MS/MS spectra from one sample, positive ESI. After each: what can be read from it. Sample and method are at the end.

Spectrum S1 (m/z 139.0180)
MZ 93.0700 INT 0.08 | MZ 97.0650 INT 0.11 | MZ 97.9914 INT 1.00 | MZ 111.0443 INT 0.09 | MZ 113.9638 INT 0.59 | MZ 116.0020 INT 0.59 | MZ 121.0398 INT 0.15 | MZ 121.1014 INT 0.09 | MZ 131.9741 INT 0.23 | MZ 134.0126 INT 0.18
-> Unknown. Retention 5.2 min.

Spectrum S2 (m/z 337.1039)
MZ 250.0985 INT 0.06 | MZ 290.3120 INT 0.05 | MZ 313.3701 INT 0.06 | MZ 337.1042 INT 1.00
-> Ion formula probably C18H18NaO5+. This ion alone may not settle the call. Retention 5.2 min.

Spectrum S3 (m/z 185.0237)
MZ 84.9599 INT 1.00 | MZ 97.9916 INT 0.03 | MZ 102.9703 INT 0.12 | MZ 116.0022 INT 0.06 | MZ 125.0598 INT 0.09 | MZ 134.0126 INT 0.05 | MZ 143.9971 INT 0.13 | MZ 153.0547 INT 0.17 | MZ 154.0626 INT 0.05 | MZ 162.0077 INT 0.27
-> Likely calcium adduct ion: CaC5H9N2O3+. Retention 5.3 min.

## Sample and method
MS platform: Q Exactive
Sample: run type: blank
Data set: Homechem LCMS data
Accession: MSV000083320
